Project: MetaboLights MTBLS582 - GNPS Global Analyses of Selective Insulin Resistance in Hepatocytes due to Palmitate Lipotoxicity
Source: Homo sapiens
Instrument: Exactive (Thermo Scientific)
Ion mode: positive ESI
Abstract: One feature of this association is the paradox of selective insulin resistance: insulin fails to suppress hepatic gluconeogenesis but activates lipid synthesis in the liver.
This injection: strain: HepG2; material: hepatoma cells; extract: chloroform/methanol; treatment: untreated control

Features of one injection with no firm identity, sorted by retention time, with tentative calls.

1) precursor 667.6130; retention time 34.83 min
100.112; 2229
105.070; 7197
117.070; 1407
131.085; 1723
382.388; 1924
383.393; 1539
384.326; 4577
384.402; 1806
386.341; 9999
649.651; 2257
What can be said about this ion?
Fragments with one fitting formula: 131.085 C10H11+, 117.070 C9H9+, 105.070 C8H9+, 100.112 C6H14N+. No confident formula. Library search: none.

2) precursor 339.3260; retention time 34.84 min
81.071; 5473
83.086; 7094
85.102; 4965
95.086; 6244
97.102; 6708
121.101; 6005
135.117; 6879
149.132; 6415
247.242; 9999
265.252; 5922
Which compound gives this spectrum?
Ion formula C22H43O2+; adduct and structure open.
Annotated peaks: m/z 149.132 C11H17+ | m/z 135.117 C10H15+ | m/z 121.101 C9H13+ | m/z 97.102 C7H13+ | m/z 95.086 C7H11+ | m/z 85.102 C6H13+ | m/z 83.086 C6H11+ | m/z 81.071 C6H9+

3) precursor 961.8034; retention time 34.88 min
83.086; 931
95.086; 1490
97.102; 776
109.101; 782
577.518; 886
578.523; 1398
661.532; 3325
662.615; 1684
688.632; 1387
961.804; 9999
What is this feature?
Fragments with one fitting formula: 109.101 C8H13+, 97.102 C7H13+, 95.086 C7H11+, 83.086 C6H11+. No confident formula. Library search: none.

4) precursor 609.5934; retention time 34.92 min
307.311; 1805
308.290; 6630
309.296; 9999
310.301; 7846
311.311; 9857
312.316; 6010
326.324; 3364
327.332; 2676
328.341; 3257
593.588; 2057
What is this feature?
Ion formula C38H77N2O3+; adduct and structure open. This scan alone may not settle the call. Much of the strong signal is not assigned to this ion.

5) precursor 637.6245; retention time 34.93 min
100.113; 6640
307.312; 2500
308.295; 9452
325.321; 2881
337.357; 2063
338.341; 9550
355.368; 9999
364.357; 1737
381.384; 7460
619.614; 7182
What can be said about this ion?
C40H81N2O3+; most likely C40H80N2O3 as [M+H]+. No structure assigned.

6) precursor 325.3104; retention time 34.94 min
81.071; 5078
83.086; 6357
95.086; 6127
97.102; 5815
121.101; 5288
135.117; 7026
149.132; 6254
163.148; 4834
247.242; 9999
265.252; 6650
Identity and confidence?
Fragments with one fitting formula: 121.101 C9H13+, 97.102 C7H13+, 95.086 C7H11+, 83.086 C6H11+, 81.071 C6H9+. No confident formula. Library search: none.

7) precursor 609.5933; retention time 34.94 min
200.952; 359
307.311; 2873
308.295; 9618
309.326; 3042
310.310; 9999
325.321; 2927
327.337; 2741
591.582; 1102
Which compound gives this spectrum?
Ion formula C38H77N2O3+; adduct and structure open.

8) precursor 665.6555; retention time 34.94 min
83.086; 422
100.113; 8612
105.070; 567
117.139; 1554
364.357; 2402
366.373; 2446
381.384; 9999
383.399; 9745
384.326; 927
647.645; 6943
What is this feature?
C42H85N2O3+; most likely C42H84N2O3 as [M+H]+. No structure assigned.
